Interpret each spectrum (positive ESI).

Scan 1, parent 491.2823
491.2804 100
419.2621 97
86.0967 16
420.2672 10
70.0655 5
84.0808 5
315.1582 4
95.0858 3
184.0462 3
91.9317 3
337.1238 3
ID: Fragments with one fitting formula: 86.0967 C5H12N+. Commonly read as 86.0967 (leucine or isoleucine immonium), though other structures fit. Formula: undetermined. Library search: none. RT = 242 s

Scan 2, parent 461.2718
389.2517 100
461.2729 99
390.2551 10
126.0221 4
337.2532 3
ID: Ion C21H42NaO9+, likely [M+Na]+ of C21H42O9; structure open. This scan alone may not settle the call. Confidence 0.89. RT = 256 s.
Structure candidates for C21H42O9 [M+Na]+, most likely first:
  CCCCCCOCCOCCOCCOCCOCCOCCOCCC(=O)O 31%
  CC(O)COC(C)COC(C)COC(C)COC(C)COC(C)COCCC(=O)O 14%
  something else 55%
Fragment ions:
  461.2729: precursor
  389.2517: C18H38NaO7+

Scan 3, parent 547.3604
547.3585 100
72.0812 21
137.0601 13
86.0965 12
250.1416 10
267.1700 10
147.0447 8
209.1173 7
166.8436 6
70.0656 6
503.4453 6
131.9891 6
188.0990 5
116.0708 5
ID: Fragments with one fitting formula: 116.0708 C5H10NO2+, 86.0965 C5H12N+, 72.0812 C4H10N+, 70.0656 C4H8N+. Commonly read as 86.0965 (leucine or isoleucine immonium), 70.0656 (proline immonium), though other structures fit. Formula: undetermined. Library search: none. RT = 255 s

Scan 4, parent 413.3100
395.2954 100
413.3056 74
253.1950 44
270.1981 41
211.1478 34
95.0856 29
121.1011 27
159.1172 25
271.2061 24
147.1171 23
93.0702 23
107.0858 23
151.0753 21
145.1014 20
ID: Fragments with one fitting formula: 159.1172 C12H15+, 147.1171 C11H15+, 145.1014 C11H13+, 121.1011 C9H13+, 107.0858 C8H11+, 95.0856 C7H11+, 93.0702 C7H9+. Formula: undetermined. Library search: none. RT = 244 s

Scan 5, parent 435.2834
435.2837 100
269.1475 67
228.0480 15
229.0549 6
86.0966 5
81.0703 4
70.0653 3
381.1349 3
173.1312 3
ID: Fragments with one fitting formula: 86.0966 C5H12N+, 81.0703 C6H9+. Formula: undetermined. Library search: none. RT = 252 s

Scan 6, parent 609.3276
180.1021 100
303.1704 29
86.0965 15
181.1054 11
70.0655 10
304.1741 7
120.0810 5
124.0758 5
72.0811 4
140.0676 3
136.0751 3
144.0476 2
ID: Tentative composition C33H45N4O7+. Confidence 0.87. RT = 247 s.
Fragment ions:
  303.1704: C17H23N2O3+
  180.1021: C10H14NO2+
  124.0758: C7H10NO+
  120.0810: C8H10N+
  86.0965: C5H12N+
  70.0655: C4H8N+

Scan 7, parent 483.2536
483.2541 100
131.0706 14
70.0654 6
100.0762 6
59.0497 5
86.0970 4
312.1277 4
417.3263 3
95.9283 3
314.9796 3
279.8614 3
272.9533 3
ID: Fragments with one fitting formula: 131.0706 C6H11O3+, 100.0762 C5H10NO+, 86.0970 C5H12N+, 70.0654 C4H8N+, 59.0497 C3H7O+. Commonly read as 86.0970 (leucine or isoleucine immonium), 70.0654 (proline immonium), though other structures fit. Formula: undetermined. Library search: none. RT = 256 s

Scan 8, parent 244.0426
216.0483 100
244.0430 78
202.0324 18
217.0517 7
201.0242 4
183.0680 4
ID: Ion C13H10NO2S+, likely [M+H]+ of C13H9NO2S; structure open. Confidence 0.72. RT = 246 s.
Fragment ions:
  244.0430: precursor
  216.0483: C12H10NOS+
  202.0324: C11H8NOS+

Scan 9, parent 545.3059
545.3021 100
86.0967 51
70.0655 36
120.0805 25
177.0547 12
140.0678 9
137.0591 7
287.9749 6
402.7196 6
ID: Fragments with one fitting formula: 120.0805 C8H10N+, 86.0967 C5H12N+, 70.0655 C4H8N+. Commonly read as 120.0805 (phenylalanine immonium), 86.0967 (leucine or isoleucine immonium), 70.0655 (proline immonium), though other structures fit. Formula: undetermined. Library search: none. RT = 251 s

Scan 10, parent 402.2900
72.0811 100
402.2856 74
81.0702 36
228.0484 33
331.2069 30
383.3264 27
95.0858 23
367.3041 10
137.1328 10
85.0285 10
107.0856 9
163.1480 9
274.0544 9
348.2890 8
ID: Fragments with one fitting formula: 163.1480 C12H19+, 137.1328 C10H17+, 107.0856 C8H11+, 95.0858 C7H11+, 85.0285 C4H5O2+, 81.0702 C6H9+, 72.0811 C4H10N+. Formula: undetermined. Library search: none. RT = 254 s

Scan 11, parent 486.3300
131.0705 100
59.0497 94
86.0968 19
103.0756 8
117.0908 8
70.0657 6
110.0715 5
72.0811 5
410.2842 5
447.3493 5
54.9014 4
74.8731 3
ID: Fragments with one fitting formula: 131.0705 C6H11O3+, 110.0715 C5H8N3+, 103.0756 C5H11O2+, 86.0968 C5H12N+, 72.0811 C4H10N+, 70.0657 C4H8N+, 59.0497 C3H7O+. Commonly read as 86.0968 (leucine or isoleucine immonium), though other structures fit. Formula candidates: C26H45N3NaO4+, score 0.14. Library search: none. RT = 243 s

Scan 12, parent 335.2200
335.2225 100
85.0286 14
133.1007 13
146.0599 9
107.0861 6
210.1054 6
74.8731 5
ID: Tentative composition C20H31O4+. This scan alone may not settle the call. Confidence 0.64. RT = 244 s.
Structure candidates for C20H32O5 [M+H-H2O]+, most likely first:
  PGI2, CCCCCC(O)C=CC1C(O)CC2OC(=CCCCC(=O)O)CC21 15%
  CCCCCC(O)C=CC1C(O)CC2OC(=CCCC(=O)O)CCC21 3%
  something else 82%
Fragment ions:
  335.2225: precursor
  133.1007: C10H13+
  107.0861: C8H11+
  85.0286: C4H5O2+

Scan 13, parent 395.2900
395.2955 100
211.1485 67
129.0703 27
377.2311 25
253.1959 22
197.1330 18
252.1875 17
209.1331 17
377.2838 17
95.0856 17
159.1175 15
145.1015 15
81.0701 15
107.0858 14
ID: Fragments with one fitting formula: 159.1175 C12H15+, 145.1015 C11H13+, 129.0703 C10H9+, 107.0858 C8H11+, 95.0856 C7H11+, 81.0701 C6H9+. Formula: undetermined. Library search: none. RT = 244 s

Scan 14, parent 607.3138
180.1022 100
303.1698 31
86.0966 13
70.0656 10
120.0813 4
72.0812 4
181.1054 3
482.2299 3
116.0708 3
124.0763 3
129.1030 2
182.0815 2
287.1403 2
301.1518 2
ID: Ion C33H43N4O7+, likely [M+H]+ of C33H42N4O7; structure open. Confidence 0.87. RT = 249 s.
Fragment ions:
  303.1698: C17H23N2O3+
  180.1022: C10H14NO2+
  120.0813: C8H10N+
  86.0966: C5H12N+
  70.0656: C4H8N+

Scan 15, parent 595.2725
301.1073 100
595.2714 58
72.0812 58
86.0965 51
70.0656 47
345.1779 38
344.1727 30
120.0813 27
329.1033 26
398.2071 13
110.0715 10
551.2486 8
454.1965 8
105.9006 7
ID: Fragments with one fitting formula: 120.0813 C8H10N+, 110.0715 C5H8N3+, 86.0965 C5H12N+, 72.0812 C4H10N+, 70.0656 C4H8N+. Commonly read as 120.0813 (phenylalanine immonium), 86.0965 (leucine or isoleucine immonium), 70.0656 (proline immonium), though other structures fit. Formula: undetermined. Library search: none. RT = 237 s

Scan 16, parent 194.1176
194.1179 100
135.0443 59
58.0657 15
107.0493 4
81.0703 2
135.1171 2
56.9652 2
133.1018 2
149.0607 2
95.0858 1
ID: Tentatively (4-carboxyphenyl)methyl-trimethylazanium, C[N+](C)(C)Cc1ccc(C(=O)O)cc1 (C11H16NO2, [M]+). Confidence 0.57. RT = 240 s.
Structure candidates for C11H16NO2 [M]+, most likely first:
  (4-carboxyphenyl)methyl-trimethylazanium, C[N+](C)(C)Cc1ccc(C(=O)O)cc1 57%
  (3-carboxyphenyl)methyl-trimethylazanium, C[N+](C)(C)Cc1cccc(C(=O)O)c1 6%
  something else 37%
Fragment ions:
  194.1179: precursor
  135.0443: C8H7O2+
  107.0493: C7H7O+
  58.0657: C3H8N+

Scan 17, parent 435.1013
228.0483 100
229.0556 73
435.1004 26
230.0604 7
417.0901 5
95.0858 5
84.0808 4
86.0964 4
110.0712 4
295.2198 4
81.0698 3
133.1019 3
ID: Formula candidates: C23H19N2O5S+, score 0.27; C17H20N2NaO10+, score 0.19. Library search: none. RT = 246 s

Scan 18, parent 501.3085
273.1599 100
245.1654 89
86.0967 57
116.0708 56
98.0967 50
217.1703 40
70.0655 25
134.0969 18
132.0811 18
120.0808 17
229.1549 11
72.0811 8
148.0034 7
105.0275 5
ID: Fragments with one fitting formula: 134.0969 C9H12N+, 132.0811 C9H10N+, 120.0808 C8H10N+, 116.0708 C5H10NO2+, 98.0967 C6H12N+, 86.0967 C5H12N+, 72.0811 C4H10N+, 70.0655 C4H8N+. Commonly read as 120.0808 (phenylalanine immonium), 86.0967 (leucine or isoleucine immonium), 70.0655 (proline immonium), though other structures fit. Formula: undetermined. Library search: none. RT = 239 s

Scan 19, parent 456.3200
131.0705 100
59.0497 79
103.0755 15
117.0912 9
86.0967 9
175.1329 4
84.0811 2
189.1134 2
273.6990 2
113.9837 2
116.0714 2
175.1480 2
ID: Fragments with one fitting formula: 131.0705 C6H11O3+, 117.0912 C6H13O2+, 103.0755 C5H11O2+, 86.0967 C5H12N+, 59.0497 C3H7O+. Formula: undetermined. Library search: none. RT = 253 s

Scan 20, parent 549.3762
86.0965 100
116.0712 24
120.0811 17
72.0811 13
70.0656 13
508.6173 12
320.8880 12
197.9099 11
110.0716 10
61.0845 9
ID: Fragments with one fitting formula: 120.0811 C8H10N+, 116.0712 C5H10NO2+, 110.0716 C5H8N3+, 86.0965 C5H12N+, 72.0811 C4H10N+, 70.0656 C4H8N+. Commonly read as 120.0811 (phenylalanine immonium), 86.0965 (leucine or isoleucine immonium), though other structures fit. Formula: undetermined. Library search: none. RT = 245 s

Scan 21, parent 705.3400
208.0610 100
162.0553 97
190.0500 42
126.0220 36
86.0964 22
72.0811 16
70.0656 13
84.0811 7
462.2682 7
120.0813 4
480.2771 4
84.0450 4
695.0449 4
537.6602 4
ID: Fragments with one fitting formula: 86.0964 C5H12N+, 84.0811 C5H10N+, 72.0811 C4H10N+, 70.0656 C4H8N+. Commonly read as 86.0964 (leucine or isoleucine immonium), though other structures fit. Formula: undetermined. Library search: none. RT = 253 s

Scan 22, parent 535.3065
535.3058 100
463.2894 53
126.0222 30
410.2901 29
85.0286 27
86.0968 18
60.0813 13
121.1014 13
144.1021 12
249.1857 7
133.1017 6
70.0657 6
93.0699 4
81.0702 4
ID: Fragments with one fitting formula: 144.1021 C7H14NO2+, 133.1017 C10H13+, 121.1014 C9H13+, 93.0699 C7H9+, 86.0968 C5H12N+, 85.0286 C4H5O2+, 81.0702 C6H9+, 70.0657 C4H8N+, 60.0813 C3H10N+. Commonly read as 86.0968 (leucine or isoleucine immonium), 85.0286 (the acylcarnitine marker), though other structures fit. Formula: undetermined. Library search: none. RT = 247 s

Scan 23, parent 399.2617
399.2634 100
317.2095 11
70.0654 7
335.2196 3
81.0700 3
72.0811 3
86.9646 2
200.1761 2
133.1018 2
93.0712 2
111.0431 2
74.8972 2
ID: Tentative composition C22H36N2NaO3+. This scan alone may not settle the call. Confidence 0.70. RT = 254 s.
Structure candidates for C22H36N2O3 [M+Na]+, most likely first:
  COc1ccccc1C1(CC(=O)NCCCN(C)C)CCOC(C(C)C)C1 33%
  something else 67%
Fragment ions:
  399.2634: precursor
  317.2095: C18H30NaO3+
  133.1018: C10H13+
  81.0700: C6H9+
  72.0811: C4H10N+
  70.0654: C4H8N+

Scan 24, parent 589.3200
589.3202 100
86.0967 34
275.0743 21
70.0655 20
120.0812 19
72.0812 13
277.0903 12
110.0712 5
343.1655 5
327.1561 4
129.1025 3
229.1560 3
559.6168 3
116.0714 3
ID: Fragments with one fitting formula: 129.1025 C6H13N2O+, 120.0812 C8H10N+, 116.0714 C5H10NO2+, 110.0712 C5H8N3+, 86.0967 C5H12N+, 72.0812 C4H10N+, 70.0655 C4H8N+. Commonly read as 120.0812 (phenylalanine immonium), 110.0712 (histidine immonium), 86.0967 (leucine or isoleucine immonium), though other structures fit. Formula: undetermined. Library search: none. RT = 237 s

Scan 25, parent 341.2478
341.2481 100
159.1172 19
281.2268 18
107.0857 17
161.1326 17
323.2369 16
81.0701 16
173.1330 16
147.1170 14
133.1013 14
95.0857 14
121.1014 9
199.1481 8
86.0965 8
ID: Neutral losses: H2O to 323.2369, C2H4O2 to 281.2268. Fragments with one fitting formula: 173.1330 C13H17+, 161.1326 C12H17+, 159.1172 C12H15+, 147.1170 C11H15+, 133.1013 C10H13+, 121.1014 C9H13+, 107.0857 C8H11+, 95.0857 C7H11+, 86.0965 C5H12N+, 81.0701 C6H9+. Commonly read as 86.0965 (leucine or isoleucine immonium), though other structures fit. Formula: undetermined. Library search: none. RT = 246 s

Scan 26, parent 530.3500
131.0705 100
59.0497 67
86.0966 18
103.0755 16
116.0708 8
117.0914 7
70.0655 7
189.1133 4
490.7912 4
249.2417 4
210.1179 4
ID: Fragments with one fitting formula: 131.0705 C6H11O3+, 117.0914 C6H13O2+, 116.0708 C5H10NO2+, 103.0755 C5H11O2+, 86.0966 C5H12N+, 70.0655 C4H8N+, 59.0497 C3H7O+. Commonly read as 86.0966 (leucine or isoleucine immonium), though other structures fit. Formula candidates: C28H52NO6S+, score 0.19; C31H48NO6+, score 0.14. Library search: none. RT = 247 s

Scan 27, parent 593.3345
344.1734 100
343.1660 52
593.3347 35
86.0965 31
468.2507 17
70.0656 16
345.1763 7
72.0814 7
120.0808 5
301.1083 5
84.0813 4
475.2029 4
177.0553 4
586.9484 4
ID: Ion C33H45N4O6+, likely [M+H]+ of C33H44N4O6; structure open. Confidence 0.72. RT = 239 s.
Structure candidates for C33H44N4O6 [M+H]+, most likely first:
  CCC1=C(C)C(Cc2[nH]c(C=C3N=C(CC4NC(=O)C(C)C4CC)C(C)=C3CCC(=O)O)c(CCC(=O)O)c2C)NC1=O (in silico) 16%
  something else 84%
Fragment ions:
  593.3347: precursor
  468.2507: C26H34N3O5+
  344.1734: C19H24N2O4+•
  343.1660: C19H23N2O4+
  177.0553: C10H9O3+
  120.0808: C8H10N+
  86.0965: C5H12N+
  84.0813: C5H10N+
  72.0814: C4H10N+
  70.0656: C4H8N+

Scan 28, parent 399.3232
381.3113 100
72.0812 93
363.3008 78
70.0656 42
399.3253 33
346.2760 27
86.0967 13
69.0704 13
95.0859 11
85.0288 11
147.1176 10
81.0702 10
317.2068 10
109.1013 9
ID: Ion C22H43N2O4+, likely [M+H]+ of C22H42N2O4; structure open. Confidence 0.80. RT = 243 s.
Fragment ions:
  399.3253: precursor
  381.3113: C22H41N2O3+
  363.3008: C22H39N2O2+
  346.2760: C22H36NO2+
  147.1176: C11H15+
  109.1013: C8H13+
  95.0859: C7H11+
  86.0967: C5H12N+
  85.0288: C4H5O2+
  81.0702: C6H9+
  72.0812: C4H10N+
  70.0656: C4H8N+
  69.0704: C5H9+

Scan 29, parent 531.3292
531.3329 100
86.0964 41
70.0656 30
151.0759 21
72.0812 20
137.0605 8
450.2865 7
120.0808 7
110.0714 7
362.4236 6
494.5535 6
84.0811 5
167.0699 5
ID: Fragments with one fitting formula: 137.0605 C8H9O2+, 120.0808 C8H10N+, 110.0714 C5H8N3+, 86.0964 C5H12N+, 84.0811 C5H10N+, 72.0812 C4H10N+, 70.0656 C4H8N+. Commonly read as 120.0808 (phenylalanine immonium), 110.0714 (histidine immonium), 86.0964 (leucine or isoleucine immonium), though other structures fit. Formula candidates: C27H43N6O5+, score 0.12. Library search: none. RT = 238 s

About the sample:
Organism: Mus musculus
Mass spectrometer: Q Exactive
Preparation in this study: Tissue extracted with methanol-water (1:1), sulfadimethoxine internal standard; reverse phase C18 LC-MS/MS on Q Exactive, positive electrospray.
Extract: methanol-water (1:1)
Method: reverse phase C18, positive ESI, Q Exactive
Project: ABX 3D Mouse Plates 1-16
